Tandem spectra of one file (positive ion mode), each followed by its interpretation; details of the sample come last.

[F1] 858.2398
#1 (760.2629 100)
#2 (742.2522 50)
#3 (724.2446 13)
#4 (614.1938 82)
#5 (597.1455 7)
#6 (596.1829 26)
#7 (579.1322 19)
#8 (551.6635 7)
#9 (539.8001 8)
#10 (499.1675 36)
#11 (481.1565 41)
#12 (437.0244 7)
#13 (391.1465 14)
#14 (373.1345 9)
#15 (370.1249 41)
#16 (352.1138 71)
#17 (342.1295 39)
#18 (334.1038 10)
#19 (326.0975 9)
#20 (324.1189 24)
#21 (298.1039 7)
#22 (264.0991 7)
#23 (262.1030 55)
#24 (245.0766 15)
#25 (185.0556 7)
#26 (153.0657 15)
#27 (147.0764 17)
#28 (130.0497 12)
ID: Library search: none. No formula scored well. Losses from the precursor: H3PO4 to 760.2629. Fragments with one fitting formula: 153.0657 C7H9N2O2+, 147.0764 C5H11N2O3+, 130.0497 C5H8NO3+. Observed at 0.5 min.

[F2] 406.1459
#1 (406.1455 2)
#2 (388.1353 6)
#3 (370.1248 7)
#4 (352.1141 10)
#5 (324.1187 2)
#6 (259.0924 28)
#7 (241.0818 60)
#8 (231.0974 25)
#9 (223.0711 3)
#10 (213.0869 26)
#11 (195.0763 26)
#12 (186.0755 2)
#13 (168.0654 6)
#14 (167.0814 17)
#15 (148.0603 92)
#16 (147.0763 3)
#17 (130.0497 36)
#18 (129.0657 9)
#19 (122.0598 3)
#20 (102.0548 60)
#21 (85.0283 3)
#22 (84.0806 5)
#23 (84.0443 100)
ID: Likely H-Glu-Glu-Glu-OH, NC(CCC(=O)O)C(=O)NC(CCC(=O)O)C(=O)NC(CCC(=O)O)C(=O)O or a close isomer (C15H23N3O10, [M+H]+). Confidence 0.70. Observed at 0.5 min.
Chance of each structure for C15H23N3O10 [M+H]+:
  H-Glu-Glu-Glu-OH, NC(CCC(=O)O)C(=O)NC(CCC(=O)O)C(=O)NC(CCC(=O)O)C(=O)O (70%)
  something else (30%)

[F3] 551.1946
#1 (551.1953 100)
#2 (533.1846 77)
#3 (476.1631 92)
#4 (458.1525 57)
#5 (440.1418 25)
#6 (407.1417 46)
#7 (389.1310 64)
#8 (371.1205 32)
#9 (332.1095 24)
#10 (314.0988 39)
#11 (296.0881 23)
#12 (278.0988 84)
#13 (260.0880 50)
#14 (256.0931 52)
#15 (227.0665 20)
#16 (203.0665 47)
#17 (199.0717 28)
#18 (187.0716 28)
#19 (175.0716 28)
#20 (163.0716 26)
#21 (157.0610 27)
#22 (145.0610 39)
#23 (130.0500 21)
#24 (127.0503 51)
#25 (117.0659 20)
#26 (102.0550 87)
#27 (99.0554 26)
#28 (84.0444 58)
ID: Assigned ions: 533.1846 C19H29N6O12+, 278.0988 C9H16N3O7+, 102.0550 C4H8NO2+. C19H31N6O13+; most likely C19H30N6O13 as [M+H]+. No structure assigned. Likely class: Polypeptides. Confidence 0.99. Observed at 0.5 min.

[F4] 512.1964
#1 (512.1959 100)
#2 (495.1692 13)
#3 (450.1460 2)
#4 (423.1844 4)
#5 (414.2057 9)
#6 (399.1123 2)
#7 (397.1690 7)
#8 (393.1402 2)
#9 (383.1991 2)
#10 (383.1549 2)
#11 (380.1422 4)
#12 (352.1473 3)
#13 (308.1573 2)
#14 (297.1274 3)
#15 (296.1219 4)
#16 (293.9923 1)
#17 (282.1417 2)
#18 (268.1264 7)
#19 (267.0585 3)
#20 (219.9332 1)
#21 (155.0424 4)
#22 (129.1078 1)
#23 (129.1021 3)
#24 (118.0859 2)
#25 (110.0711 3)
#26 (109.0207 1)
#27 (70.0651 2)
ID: C19H31N5NaO10+; most likely C19H31N5O10 as [M+Na]+. No structure assigned. Another ion of the same compound would help confirm this. Confidence 0.82. Observed at 0.8 min.

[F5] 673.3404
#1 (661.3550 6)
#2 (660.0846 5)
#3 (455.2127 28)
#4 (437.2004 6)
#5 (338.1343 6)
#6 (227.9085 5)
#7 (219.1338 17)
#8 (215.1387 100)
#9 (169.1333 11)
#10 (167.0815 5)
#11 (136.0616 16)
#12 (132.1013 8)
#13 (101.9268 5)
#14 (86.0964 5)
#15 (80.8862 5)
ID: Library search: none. No formula scored well. Fragments with one fitting formula: 169.1333 C9H17N2O+, 167.0815 C8H11N2O2+, 136.0616 C5H6N5+, 86.0964 C5H12N+. Commonly read as 136.0616 (protonated adenine), though other structures fit. Observed at 1.1 min.

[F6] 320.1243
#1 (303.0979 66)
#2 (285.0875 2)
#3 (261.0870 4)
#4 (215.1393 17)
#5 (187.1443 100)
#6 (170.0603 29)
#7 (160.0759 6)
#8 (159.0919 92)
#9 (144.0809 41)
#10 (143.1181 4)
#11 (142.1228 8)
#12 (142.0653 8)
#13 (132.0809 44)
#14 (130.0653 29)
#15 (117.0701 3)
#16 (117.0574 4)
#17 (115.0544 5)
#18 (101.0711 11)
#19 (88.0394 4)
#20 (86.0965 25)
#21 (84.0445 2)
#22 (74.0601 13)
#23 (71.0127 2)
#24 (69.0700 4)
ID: Main product ions: 303.0979 C15H15N2O5+, 170.0603 C11H8NO+, 159.0919 C10H11N2+, 144.0809 C10H10N+, 132.0809 C9H10N+, 130.0653 C9H8N+. The ion is C15H18N3O5+. Likely class: Carboxylic acids and derivatives. Confidence 1.00. Observed at 1.2 min.

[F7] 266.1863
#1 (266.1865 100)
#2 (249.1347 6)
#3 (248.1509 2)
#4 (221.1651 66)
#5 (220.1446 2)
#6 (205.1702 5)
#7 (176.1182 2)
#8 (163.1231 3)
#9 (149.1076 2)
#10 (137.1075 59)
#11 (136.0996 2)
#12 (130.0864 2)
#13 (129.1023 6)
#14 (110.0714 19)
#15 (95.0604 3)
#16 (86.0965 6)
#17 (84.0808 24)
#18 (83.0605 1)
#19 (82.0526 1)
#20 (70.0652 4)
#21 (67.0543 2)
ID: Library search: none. Candidate ion formulas, none certain: C14H24N3O2+, score 0.66. Losses from the precursor: CH3NO to 221.1651. Fragments with one fitting formula: 137.1075 C8H13N2+, 129.1023 C6H13N2O+, 110.0714 C5H8N3+, 86.0965 C5H12N+, 84.0808 C5H10N+. Commonly read as 110.0714 (histidine immonium), 84.0808 (lysine or pipecolate immonium), though other structures fit. Observed at 1.2 min.

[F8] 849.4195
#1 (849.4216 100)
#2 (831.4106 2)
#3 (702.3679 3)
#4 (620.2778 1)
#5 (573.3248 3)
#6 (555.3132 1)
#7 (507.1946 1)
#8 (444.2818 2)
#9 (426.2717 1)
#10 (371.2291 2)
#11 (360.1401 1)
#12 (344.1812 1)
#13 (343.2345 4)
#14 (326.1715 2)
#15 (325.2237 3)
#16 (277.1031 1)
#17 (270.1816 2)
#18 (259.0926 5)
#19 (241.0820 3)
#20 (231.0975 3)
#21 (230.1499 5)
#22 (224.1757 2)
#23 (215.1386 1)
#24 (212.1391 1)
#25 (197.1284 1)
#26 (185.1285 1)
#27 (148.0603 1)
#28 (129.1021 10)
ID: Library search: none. No formula scored well. Fragments with one fitting formula: 148.0603 C5H10NO4+, 129.1021 C6H13N2O+. Observed at 1.6 min.

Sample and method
Organism or sample type: Bifidobacterium longum
Instrument: Orbitrap Fusion Lumos
Study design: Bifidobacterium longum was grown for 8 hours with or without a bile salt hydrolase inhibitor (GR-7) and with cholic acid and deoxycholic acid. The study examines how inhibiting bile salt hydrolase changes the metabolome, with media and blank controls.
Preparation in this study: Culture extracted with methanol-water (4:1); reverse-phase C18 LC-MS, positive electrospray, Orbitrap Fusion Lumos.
This injection: material: culture; time: 8 hours; method: C18 reverse phase, positive ESI, Orbitrap Fusion Lumos; extract: methanol-water (4:1); treatment: cholic acid and deoxycholic acid without GR-7
Project: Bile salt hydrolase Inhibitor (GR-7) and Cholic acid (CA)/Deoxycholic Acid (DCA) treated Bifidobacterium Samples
Keywords: Bifidobacterium, Bile Acids, GR-7
Repository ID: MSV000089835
